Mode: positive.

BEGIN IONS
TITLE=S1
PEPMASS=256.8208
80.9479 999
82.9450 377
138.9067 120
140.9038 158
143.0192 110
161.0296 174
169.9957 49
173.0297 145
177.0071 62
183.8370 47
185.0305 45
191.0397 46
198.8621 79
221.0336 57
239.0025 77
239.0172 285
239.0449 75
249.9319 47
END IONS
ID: Likely inorganic or metal-containing ion. (p = 0.80). tR 156 s.

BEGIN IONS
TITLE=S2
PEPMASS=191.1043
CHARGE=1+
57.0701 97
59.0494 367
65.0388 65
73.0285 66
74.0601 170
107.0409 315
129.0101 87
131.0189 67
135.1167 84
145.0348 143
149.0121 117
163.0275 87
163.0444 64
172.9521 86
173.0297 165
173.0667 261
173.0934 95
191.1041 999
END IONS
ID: Best ion formula, uncertain: C10H16NaO2+. tR 156 s.

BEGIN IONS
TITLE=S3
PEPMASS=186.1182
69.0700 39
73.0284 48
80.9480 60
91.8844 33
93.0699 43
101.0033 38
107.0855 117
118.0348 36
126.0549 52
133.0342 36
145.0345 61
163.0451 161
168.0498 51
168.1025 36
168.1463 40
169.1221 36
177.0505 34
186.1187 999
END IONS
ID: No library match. No confident formula. tR 157 s.

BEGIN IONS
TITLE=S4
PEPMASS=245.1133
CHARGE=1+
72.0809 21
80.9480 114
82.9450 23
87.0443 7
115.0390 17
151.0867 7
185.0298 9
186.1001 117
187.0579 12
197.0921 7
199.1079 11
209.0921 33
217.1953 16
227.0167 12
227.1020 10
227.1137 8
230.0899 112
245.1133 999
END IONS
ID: [M+H]+ of C10H16N2O5, probably palythine, COC1C(=N)CC(O)(CO)CC1=NCC(=O)O. Likely class: Carboxylic acids and derivatives. (p = 0.83). tR 157 s.
Peaks: 72.0809: C4H10N+ (loss of C6H7NO5); 87.0443: C4H7O2+ (loss of C6H10N2O3); 115.0390: C5H7O3+ (loss of C5H10N2O2); 151.0867: C8H11N2O+ (loss of C2H6O4); 197.0921: C9H13N2O3+ (loss of CH4O2); 199.1079: C9H15N2O3+ (loss of CH2O2); 209.0921: C10H13N2O3+ (loss of 2 H2O); 227.1020: C10H15N2O4+ (loss of H2O); 230.0899: C9H14N2O5+•; 245.1133: C10H17N2O5+ (precursor)
Structure candidates for C10H16N2O5 [M+H]+, most likely first: palythine, COC1C(=N)CC(O)(CO)CC1=NCC(=O)O, p=0.83; not listed, p=0.17

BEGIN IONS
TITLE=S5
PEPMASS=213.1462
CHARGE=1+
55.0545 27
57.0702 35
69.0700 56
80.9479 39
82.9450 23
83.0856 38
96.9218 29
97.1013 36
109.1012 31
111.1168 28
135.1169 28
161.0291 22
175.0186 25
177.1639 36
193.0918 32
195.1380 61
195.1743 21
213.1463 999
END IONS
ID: Ion formula C10H22NaO3+; adduct and structure open. This ion alone may not settle the call. tR 158 s.

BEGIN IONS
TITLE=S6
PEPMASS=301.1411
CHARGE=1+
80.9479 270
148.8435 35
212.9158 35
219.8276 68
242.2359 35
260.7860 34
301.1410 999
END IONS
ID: Ion formula C16H22NaO4+; adduct and structure open. This ion alone may not settle the call. tR 158 s.

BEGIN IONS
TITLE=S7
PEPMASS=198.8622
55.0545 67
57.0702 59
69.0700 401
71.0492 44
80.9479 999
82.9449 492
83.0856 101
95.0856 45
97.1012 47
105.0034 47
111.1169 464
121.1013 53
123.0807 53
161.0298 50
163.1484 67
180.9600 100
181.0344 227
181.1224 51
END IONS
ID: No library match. No confident formula. tR 158 s.

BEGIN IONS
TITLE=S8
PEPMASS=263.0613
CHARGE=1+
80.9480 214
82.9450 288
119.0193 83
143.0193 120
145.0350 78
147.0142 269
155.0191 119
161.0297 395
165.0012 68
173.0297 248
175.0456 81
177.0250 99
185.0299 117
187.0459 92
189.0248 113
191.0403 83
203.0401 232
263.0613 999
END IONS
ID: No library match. No confident formula. Precursor loses C2H4O2 to 203.0401. tR 159 s.

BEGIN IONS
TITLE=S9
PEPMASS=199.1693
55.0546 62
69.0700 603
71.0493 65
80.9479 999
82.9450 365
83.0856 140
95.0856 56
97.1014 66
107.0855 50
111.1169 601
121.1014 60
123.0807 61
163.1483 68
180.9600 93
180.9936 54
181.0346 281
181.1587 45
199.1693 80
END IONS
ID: Ion formula C12H23O2+; adduct and structure open. tR 159 s.

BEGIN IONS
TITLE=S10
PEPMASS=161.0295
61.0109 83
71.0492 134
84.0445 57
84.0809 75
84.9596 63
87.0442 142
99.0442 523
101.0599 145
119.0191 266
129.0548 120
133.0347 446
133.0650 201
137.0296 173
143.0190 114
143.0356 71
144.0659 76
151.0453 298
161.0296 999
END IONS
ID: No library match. No confident formula. Precursor loses H2O to 143.0190, CO to 133.0347, C2H2O to 119.0191. tR 159 s.

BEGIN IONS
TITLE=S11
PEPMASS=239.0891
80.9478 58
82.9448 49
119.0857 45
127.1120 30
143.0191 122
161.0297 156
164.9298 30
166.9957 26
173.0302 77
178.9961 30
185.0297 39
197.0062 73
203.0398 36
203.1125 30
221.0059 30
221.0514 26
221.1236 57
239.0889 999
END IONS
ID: Best ion formula, uncertain: C10H16NaO5+. This ion alone may not settle the call. tR 160 s.

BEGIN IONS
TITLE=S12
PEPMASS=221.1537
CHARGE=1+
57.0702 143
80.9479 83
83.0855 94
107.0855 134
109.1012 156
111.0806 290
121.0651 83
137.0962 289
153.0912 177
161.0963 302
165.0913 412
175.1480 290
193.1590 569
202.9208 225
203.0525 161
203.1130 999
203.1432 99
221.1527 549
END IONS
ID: Ion C14H21O2+, likely [M+H]+ of C14H20O2; structure open. (p = 0.77). tR 160 s.
Peaks: 57.0702: C4H9+ (loss of C10H12O2); 83.0855: C6H11+ (loss of C8H10O2); 107.0855: C8H11+ (loss of C6H10O2); 109.1012: C8H13+ (loss of C6H8O2); 111.0806: C7H11O+ (loss of C7H10O); 121.0651: C8H9O+ (loss of C6H12O); 137.0962: C9H13O+ (loss of C5H8O); 153.0912: C9H13O2+ (loss of C5H8); 161.0963: C11H13O+ (loss of C3H8O); 165.0913: C10H13O2+ (loss of C4H8); 175.1480: C13H19+ (loss of CH2O2); 193.1590: C13H21O+ (loss of CO); 203.1432: C14H19O+ (loss of H2O); 221.1527: C14H21O2+ (precursor)
Structure candidates for C14H20O2 [M+H]+, most likely first: 2,6-Di-tert-butyl-1,4-benzoquinone, CC(C)(C)C1=CC(=O)C=C(C(C)(C)C)C1=O, p=0.06; 3,5-Di-tert-butyl-o-benzoquinone, CC(C)(C)C1=CC(=O)C(=O)C(C(C)(C)C)=C1, p=0.06; not listed, p=0.88

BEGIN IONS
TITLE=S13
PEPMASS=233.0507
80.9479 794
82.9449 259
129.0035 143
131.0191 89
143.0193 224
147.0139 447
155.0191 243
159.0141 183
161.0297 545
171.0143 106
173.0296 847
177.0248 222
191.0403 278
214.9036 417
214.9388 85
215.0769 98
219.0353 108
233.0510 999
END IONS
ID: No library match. No confident formula. Precursor loses C2H2O to 191.0403, C2H4O2 to 173.0296. tR 160 s.

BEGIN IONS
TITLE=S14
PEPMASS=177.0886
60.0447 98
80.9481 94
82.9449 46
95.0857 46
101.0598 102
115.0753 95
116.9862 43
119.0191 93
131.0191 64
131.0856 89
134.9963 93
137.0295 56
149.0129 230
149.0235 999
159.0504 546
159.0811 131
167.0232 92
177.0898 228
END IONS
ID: Ion formula C9H14NaO2+; adduct and structure open. This ion alone may not settle the call. tR 161 s.

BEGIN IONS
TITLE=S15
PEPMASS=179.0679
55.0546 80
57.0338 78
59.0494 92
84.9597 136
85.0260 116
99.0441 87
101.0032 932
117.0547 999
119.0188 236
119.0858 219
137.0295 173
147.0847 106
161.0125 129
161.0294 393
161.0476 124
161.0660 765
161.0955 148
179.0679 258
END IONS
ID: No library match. No confident formula. Low-mass fragments fit 117.0547 C5H9O3+, 99.0441 C5H7O2+, 59.0494 C3H7O+, 57.0338 C3H5O+, 55.0546 C4H7+. tR 161 s.

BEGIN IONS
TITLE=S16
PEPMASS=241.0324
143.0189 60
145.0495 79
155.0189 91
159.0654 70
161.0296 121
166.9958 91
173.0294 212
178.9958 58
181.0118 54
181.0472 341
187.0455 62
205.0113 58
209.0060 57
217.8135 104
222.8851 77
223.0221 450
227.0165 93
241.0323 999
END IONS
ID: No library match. No confident formula. Precursor loses H2O to 223.0221, CH4O to 209.0060, 2 H2O to 205.0113, C2H4O2 to 181.0118. Low-mass fragments fit 145.0495 C6H9O4+. tR 162 s.

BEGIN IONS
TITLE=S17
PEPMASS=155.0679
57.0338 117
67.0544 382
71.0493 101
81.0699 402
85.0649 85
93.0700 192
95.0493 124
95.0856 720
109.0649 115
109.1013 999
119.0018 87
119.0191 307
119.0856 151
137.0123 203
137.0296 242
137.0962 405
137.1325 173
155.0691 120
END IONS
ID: Best ion formula, uncertain: C6H12NaO3+. Much of the strong signal is not assigned to this ion. tR 162 s.

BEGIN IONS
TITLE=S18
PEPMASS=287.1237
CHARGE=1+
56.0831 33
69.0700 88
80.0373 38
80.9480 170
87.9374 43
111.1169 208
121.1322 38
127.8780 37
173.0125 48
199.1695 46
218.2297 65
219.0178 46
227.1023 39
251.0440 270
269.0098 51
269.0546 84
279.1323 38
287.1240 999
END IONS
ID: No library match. No confident formula. Precursor loses C2H4O2 to 227.1023. Low-mass fragments fit 111.1169 C8H15+, 69.0700 C5H9+. tR 163 s.

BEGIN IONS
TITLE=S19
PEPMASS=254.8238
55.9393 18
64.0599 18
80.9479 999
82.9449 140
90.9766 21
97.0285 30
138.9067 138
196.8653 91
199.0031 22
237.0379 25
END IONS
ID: Likely inorganic or metal-containing ion. (p = 0.80). tR 163 s.

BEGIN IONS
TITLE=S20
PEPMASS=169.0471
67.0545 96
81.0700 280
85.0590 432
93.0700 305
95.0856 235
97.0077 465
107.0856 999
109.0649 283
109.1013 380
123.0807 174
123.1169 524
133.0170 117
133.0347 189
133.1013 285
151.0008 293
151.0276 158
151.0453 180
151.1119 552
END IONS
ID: Best ion formula, uncertain: C6H10NaO4+. Much of the strong signal is not assigned to this ion. tR 164 s.

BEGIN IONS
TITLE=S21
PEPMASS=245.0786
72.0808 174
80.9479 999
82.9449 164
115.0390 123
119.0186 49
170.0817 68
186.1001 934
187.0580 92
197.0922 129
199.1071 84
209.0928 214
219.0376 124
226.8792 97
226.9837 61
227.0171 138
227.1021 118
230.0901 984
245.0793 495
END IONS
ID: Ion formula C12H14NaO4+; adduct and structure open. This ion alone may not settle the call. tR 164 s.

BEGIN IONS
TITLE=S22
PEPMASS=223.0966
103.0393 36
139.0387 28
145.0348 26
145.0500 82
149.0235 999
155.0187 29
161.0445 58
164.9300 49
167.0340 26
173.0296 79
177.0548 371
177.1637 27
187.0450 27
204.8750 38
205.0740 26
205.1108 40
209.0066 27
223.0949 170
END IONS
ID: Tentatively Diethyl phthalate, CCOC(=O)c1ccccc1C(=O)OCC (C12H14O4, [M+H]+). (p = 0.57). tR 164 s.
Peaks: 145.0500: C6H9O4+ (loss of C6H6); 149.0235: C8H5O3+ (loss of C4H10O); 177.0548: C10H9O3+ (loss of C2H6O); 223.0949: C12H15O4+ (precursor)
Structure candidates for C12H14O4 [M+H]+, most likely first: Diethyl phthalate, CCOC(=O)c1ccccc1C(=O)OCC, p=0.57; not listed, p=0.43

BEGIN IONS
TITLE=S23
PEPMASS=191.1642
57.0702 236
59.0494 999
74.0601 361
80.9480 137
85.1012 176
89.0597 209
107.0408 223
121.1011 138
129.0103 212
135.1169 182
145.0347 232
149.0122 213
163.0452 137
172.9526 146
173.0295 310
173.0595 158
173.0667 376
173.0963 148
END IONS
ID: Ion C10H23O3+, likely [M+H]+ of C10H22O3; structure open. tR 165 s.

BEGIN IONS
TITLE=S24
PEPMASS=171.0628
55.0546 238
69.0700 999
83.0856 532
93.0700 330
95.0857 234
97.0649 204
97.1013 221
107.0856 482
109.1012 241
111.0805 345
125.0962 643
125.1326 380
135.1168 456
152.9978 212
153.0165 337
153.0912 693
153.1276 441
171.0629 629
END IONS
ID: Ion C6H12NaO4+, likely [M+Na]+ of C6H12O4; structure open. tR 167 s.

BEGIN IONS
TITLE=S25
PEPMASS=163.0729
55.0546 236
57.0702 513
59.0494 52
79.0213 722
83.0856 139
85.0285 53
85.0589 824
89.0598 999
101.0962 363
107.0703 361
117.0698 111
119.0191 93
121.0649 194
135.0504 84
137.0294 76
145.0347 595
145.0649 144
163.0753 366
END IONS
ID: Ion C10H11O2+, likely [M+H]+ of C10H10O2; structure open. tR 167 s.

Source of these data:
Source given for the study: environmental samples
Preparation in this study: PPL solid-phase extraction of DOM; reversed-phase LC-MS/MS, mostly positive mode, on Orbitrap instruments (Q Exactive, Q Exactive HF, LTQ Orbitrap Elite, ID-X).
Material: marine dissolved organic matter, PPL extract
Extract: PPL solid-phase extraction
Method: laboratory 24
Dataset: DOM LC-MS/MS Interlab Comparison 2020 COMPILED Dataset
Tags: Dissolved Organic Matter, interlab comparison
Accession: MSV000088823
